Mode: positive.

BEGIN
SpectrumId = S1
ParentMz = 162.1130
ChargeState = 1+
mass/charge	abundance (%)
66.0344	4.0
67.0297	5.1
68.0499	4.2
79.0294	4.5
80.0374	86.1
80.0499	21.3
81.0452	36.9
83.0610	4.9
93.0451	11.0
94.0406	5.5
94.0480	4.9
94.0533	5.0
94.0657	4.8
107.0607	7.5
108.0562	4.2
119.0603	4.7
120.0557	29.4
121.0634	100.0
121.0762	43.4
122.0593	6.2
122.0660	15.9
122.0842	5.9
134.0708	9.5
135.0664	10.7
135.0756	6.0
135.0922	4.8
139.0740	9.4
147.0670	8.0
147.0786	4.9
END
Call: Composition C7H16NO3+; not identified further. A better scan would help confirm this. Some main peaks are unassigned, so the spectrum may be mixed. Observed at 718 s.

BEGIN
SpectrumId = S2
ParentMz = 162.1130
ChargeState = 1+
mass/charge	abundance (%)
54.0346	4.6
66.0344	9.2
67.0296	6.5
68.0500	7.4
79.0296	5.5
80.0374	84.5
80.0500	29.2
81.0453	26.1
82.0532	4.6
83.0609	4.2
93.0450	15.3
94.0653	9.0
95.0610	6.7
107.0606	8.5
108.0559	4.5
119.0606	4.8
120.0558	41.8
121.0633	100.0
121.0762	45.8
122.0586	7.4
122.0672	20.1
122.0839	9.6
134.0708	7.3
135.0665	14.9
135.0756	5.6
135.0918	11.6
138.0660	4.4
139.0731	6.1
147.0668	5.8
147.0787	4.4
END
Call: Composition C7H16NO3+; not identified further. A better scan would help confirm this. Some main peaks are unassigned, so the spectrum may be mixed. Observed at 718 s.

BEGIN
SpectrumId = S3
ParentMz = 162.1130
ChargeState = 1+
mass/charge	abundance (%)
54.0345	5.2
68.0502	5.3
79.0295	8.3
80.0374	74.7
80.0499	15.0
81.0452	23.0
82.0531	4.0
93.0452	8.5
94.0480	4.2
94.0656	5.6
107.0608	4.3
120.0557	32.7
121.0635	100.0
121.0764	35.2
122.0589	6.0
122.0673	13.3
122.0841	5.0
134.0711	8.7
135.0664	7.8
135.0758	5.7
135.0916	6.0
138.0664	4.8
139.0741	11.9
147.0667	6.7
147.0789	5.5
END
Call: Composition C7H16NO3+; not identified further. A better scan would help confirm this. Some main peaks are unassigned, so the spectrum may be mixed. Observed at 719 s.

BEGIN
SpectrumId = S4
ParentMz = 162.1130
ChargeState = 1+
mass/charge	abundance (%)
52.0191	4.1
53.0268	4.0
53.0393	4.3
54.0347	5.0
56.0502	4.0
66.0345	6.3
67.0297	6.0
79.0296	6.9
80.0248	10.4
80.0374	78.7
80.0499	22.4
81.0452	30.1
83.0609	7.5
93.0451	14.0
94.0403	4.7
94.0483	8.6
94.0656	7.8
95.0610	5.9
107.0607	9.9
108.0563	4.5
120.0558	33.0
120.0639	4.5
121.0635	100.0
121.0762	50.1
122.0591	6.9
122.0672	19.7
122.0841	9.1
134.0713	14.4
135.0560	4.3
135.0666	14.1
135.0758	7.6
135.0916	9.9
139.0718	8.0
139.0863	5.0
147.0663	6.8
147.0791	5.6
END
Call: Composition C7H16NO3+; not identified further. A better scan would help confirm this. Some main peaks are unassigned, so the spectrum may be mixed. Observed at 720 s.

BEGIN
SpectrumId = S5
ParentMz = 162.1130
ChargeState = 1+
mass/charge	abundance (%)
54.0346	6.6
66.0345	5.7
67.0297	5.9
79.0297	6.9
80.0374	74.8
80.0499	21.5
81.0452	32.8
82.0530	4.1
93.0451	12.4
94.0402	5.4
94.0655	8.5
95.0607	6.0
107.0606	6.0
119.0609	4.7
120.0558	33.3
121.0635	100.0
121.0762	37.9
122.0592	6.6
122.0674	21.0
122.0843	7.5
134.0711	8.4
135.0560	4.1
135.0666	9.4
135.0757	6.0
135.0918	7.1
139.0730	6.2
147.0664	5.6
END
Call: Composition C7H16NO3+; not identified further. A better scan would help confirm this. Some main peaks are unassigned, so the spectrum may be mixed. Observed at 720 s.

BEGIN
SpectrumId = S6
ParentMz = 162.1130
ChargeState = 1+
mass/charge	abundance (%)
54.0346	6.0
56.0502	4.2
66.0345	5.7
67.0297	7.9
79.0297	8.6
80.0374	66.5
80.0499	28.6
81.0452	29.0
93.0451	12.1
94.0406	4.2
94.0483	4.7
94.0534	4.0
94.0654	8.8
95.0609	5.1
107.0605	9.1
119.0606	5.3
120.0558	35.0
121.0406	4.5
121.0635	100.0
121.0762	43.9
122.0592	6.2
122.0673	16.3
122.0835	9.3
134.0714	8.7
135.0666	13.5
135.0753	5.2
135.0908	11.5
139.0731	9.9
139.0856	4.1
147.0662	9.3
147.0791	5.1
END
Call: Composition C7H16NO3+; not identified further. A better scan would help confirm this. Some main peaks are unassigned, so the spectrum may be mixed. Observed at 721 s.

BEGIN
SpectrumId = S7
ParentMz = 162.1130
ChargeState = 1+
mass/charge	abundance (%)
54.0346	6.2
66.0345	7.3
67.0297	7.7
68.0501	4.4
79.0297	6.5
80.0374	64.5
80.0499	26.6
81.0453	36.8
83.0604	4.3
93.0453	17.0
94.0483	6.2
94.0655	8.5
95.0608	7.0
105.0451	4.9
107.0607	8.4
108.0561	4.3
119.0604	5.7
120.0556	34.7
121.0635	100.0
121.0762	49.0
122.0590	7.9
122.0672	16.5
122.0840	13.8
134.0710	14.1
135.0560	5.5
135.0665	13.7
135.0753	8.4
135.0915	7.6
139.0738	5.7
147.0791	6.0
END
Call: Composition C7H16NO3+; not identified further. A better scan would help confirm this. Some main peaks are unassigned, so the spectrum may be mixed. Observed at 721 s.

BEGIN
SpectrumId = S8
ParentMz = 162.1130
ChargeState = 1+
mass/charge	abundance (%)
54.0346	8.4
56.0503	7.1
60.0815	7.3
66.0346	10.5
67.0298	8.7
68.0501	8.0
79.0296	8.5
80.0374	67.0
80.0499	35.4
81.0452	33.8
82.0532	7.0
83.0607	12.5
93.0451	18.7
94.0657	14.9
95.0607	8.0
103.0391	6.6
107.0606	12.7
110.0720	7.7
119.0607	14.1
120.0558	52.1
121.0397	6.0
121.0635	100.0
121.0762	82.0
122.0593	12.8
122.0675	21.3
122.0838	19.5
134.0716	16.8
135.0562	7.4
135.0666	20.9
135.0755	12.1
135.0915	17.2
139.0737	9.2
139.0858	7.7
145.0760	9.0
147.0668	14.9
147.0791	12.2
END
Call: Composition C7H16NO3+; not identified further. A better scan would help confirm this. Some main peaks are unassigned, so the spectrum may be mixed. Observed at 722 s.

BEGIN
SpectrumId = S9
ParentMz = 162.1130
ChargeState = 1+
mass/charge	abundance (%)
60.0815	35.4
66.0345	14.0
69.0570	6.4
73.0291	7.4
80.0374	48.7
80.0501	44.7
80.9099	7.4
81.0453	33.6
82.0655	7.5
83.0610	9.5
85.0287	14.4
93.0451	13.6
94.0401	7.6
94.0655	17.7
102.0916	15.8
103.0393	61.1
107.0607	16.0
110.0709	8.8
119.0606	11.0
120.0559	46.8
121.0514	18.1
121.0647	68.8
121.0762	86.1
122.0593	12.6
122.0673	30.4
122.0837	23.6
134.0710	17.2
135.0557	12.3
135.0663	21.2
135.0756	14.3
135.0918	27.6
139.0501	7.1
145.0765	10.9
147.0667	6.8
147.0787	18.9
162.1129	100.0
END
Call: Composition C7H16NO3+; not identified further. A better scan would help confirm this. Observed at 723 s.

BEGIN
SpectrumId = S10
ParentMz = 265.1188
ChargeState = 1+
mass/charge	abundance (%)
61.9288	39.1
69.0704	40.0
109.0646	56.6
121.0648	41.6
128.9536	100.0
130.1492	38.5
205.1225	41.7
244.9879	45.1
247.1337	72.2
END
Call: Ion formula probably C13H17N2O4+. A better scan would help confirm this. Observed at 723 s.

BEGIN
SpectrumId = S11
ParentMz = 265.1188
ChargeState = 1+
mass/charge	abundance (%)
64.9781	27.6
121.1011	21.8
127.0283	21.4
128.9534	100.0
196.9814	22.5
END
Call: Ion formula probably C13H17N2O4+. A better scan would help confirm this. Observed at 724 s.

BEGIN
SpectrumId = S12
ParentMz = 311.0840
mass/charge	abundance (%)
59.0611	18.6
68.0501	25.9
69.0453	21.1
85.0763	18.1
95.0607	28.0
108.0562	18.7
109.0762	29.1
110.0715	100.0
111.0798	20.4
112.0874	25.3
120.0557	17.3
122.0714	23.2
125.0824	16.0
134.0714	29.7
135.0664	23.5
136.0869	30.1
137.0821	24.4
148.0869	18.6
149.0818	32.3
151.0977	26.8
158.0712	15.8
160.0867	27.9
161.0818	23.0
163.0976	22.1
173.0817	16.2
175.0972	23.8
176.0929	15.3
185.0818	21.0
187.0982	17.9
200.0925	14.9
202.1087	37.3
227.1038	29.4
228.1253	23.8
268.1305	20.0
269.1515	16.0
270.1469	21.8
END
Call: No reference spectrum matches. No confident formula. By mass alone: 109.0762 C6H9N2+, 95.0607 C5H7N2+, 85.0763 C4H9N2+, 69.0453 C3H5N2+, 68.0501 C4H6N+, 59.0611 C2H7N2+. Observed at 724 s.

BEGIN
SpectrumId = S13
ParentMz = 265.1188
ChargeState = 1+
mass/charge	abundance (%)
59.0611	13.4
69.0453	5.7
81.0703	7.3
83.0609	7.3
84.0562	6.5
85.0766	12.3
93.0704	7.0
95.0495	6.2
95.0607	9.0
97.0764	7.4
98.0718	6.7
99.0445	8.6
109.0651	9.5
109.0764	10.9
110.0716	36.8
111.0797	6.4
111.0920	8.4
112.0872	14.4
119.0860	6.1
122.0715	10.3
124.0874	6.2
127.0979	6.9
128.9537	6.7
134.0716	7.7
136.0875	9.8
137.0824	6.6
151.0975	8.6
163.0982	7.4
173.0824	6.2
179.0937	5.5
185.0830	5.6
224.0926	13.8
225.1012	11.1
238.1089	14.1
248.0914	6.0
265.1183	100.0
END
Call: Ion formula probably C13H17N2O4+. A better scan would help confirm this. Estimated probability 0.85. Observed at 724 s.
Peak formulas, by exact mass: 265.1183 C13H17N2O4+ (precursor) | 248.0914 C13H14NO4+ (loss of NH3) | 238.1089 C12H16NO4+ (loss of HCN) | 225.1012 C11H15NO4+• | 224.0926 C11H14NO4+ (loss of C2H3N) | 185.0830 C12H11NO+• | 179.0937 C10H13NO2+• | 163.0982 C10H13NO+• | 136.0875 C9H12O+• | 134.0716 C9H10O+• | 119.0860 C9H11+ | 111.0920 C6H11N2+ | 111.0797 C7H11O+ | 109.0764 C6H9N2+ | 109.0651 C7H9O+ | 99.0445 C5H7O2+ | 97.0764 C5H9N2+ | 95.0607 C5H7N2+ | 95.0495 C6H7O+ | 93.0704 C7H9+ | 85.0766 C4H9N2+ | 83.0609 C4H7N2+ | 81.0703 C6H9+ | 69.0453 C3H5N2+ | 59.0611 C2H7N2+

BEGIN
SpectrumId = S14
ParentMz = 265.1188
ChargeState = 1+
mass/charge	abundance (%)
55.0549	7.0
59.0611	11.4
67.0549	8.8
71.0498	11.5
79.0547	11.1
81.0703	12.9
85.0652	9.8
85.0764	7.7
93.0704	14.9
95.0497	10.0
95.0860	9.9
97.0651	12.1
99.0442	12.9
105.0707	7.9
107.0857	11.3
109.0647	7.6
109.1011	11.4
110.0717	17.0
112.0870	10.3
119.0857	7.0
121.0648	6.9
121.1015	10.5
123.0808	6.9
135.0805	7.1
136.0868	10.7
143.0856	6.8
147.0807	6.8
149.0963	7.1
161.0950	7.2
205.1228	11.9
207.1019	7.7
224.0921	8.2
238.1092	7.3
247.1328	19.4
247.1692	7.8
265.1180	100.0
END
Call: Ion formula probably C13H17N2O4+. A better scan would help confirm this. Estimated probability 0.85. Observed at 725 s.
Peak formulas, by exact mass: 265.1180 C13H17N2O4+ (precursor) | 238.1092 C12H16NO4+ (loss of HCN) | 224.0921 C11H14NO4+ (loss of C2H3N) | 207.1019 C12H15O3+ (loss of CH2N2O) | 149.0963 C10H13O+ | 147.0807 C10H11O+ | 143.0856 C11H11+ | 135.0805 C9H11O+ | 123.0808 C8H11O+ | 121.1015 C9H13+ | 121.0648 C8H9O+ | 119.0857 C9H11+ | 109.1011 C8H13+ | 109.0647 C7H9O+ | 107.0857 C8H11+ | 105.0707 C8H9+ | 99.0442 C5H7O2+ | 97.0651 C6H9O+ | 95.0860 C7H11+ | 95.0497 C6H7O+ | 93.0704 C7H9+ | 85.0764 C4H9N2+ | 85.0652 C5H9O+ | 81.0703 C6H9+ | 79.0547 C6H7+ | 71.0498 C4H7O+ | 67.0549 C5H7+ | 59.0611 C2H7N2+ | 55.0549 C4H7+

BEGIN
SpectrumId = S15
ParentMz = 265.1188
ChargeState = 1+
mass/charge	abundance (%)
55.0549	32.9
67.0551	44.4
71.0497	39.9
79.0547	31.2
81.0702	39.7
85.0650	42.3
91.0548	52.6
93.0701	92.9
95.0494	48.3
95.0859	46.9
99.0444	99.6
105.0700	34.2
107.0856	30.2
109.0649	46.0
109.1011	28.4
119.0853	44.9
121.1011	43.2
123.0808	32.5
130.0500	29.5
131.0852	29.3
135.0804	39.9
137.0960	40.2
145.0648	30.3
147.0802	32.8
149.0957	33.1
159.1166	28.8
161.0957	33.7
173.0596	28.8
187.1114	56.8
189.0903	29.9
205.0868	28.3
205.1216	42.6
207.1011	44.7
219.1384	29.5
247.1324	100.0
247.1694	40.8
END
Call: Ion formula probably C13H17N2O4+. A better scan would help confirm this. Estimated probability 0.85. Observed at 725 s.
Peak formulas, by exact mass: 207.1011 C12H15O3+ (loss of CH2N2O) | 205.0868 C12H13O3+ (loss of CH4N2O) | 189.0903 C12H13O2+ (loss of CH4N2O2) | 173.0596 C11H9O2+ (loss of C2H8N2O2) | 161.0957 C11H13O+ | 159.1166 C12H15+ | 149.0957 C10H13O+ | 147.0802 C10H11O+ | 145.0648 C10H9O+ | 137.0960 C9H13O+ | 135.0804 C9H11O+ | 131.0852 C10H11+ | 130.0500 C5H8NO3+ | 123.0808 C8H11O+ | 121.1011 C9H13+ | 119.0853 C9H11+ | 109.1011 C8H13+ | 109.0649 C7H9O+ | 107.0856 C8H11+ | 105.0700 C8H9+ | 99.0444 C5H7O2+ | 95.0859 C7H11+ | 95.0494 C6H7O+ | 93.0701 C7H9+ | 91.0548 C7H7+ | 85.0650 C5H9O+ | 81.0702 C6H9+ | 79.0547 C6H7+ | 71.0497 C4H7O+ | 67.0551 C5H7+ | 55.0549 C4H7+

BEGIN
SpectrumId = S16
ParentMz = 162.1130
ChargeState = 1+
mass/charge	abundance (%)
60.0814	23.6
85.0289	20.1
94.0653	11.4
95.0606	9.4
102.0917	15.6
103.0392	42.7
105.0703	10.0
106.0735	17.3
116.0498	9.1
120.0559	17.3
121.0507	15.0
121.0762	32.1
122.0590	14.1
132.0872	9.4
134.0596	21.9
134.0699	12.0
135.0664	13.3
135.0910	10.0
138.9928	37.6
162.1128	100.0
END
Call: Composition C7H16NO3+; not identified further. Observed at 726 s.

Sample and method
Source given for the study: chemicals
MS platform: Q Exactive Plus
Preparation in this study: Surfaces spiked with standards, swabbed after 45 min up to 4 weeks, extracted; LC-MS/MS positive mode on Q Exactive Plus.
This injection: setting: Metal surface; time: 20160 min; dose: 0.1 uM; material: hydroxybupropion
Title: Swabbing Project Massive Documents data
Tags: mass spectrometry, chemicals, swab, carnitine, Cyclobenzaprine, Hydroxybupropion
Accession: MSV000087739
